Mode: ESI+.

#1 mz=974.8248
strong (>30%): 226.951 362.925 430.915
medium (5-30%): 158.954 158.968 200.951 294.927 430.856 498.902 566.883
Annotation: Likely salt cluster ion: C14H14O28Na15+. (p = 0.65). RT = 613 s

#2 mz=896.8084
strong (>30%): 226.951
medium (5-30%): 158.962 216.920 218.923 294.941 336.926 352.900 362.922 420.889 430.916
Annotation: Likely salt cluster ion: C11H13N2O26Na10K2+. (p = 0.59). RT = 613 s

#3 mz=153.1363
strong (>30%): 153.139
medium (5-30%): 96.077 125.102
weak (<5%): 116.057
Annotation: The ion is C9H17N2+. RT = 628 s

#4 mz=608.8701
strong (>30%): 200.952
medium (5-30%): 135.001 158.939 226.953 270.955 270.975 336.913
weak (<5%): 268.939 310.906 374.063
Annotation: Reads as inorganic or metal-containing ion. (p = 0.80). RT = 628 s

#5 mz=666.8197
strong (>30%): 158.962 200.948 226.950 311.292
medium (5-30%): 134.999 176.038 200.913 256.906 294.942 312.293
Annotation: Reads as inorganic or metal-containing ion. (p = 0.80). RT = 630 s

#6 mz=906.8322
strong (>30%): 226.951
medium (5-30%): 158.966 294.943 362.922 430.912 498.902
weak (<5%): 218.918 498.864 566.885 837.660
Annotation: Likely salt cluster ion: C13H13O26Na14+. This scan alone may not settle the call. (p = 0.87). RT = 634 s

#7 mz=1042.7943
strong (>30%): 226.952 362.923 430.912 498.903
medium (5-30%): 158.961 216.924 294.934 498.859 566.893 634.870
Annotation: Likely salt cluster ion: C15H13O28F3Na15+. (p = 0.95). RT = 634 s

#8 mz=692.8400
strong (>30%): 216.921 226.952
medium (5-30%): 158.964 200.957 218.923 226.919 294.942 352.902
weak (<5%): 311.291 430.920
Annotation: Reads as inorganic or metal-containing ion. (p = 0.80). RT = 636 s

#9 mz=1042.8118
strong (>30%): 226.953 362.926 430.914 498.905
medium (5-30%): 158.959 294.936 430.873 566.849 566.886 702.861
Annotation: Likely salt cluster ion: C15H11O26F6Na14+. (p = 0.94). RT = 636 s

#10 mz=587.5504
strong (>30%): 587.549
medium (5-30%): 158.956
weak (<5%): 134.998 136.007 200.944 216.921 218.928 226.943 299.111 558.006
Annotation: Reads as inorganic or metal-containing ion. This scan alone may not settle the call. (p = 0.78). RT = 637 s

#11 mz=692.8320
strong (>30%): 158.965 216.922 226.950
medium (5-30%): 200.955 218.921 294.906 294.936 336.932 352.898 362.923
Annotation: Reads as inorganic or metal-containing ion. (p = 0.80). RT = 638 s

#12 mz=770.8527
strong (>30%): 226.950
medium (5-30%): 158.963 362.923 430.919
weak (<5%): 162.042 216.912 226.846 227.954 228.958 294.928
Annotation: Likely salt cluster ion: C11H7O18F6Na10+. This scan alone may not settle the call. (p = 0.88). RT = 639 s

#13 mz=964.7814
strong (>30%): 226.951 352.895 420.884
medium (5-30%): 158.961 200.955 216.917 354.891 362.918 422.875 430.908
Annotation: Likely salt cluster ion: C13H13O26ClNa15+. This scan alone may not settle the call. (p = 0.71). RT = 639 s

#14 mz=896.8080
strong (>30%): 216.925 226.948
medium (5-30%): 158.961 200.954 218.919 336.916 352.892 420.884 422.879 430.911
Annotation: Likely salt cluster ion: C11H13N2O26Na10K2+. (p = 0.59). RT = 644 s

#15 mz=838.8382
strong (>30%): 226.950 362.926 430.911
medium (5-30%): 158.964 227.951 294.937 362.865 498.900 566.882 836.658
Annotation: Likely salt cluster ion: C12H8O20F6Na11+. (p = 0.89). RT = 645 s

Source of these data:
Source given for the study: animalia
Acquired on: maXis
Preparation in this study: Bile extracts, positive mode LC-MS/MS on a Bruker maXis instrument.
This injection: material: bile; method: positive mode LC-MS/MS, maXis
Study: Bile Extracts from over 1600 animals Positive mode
Tags: Bile Acids, Animals, Bile Salts
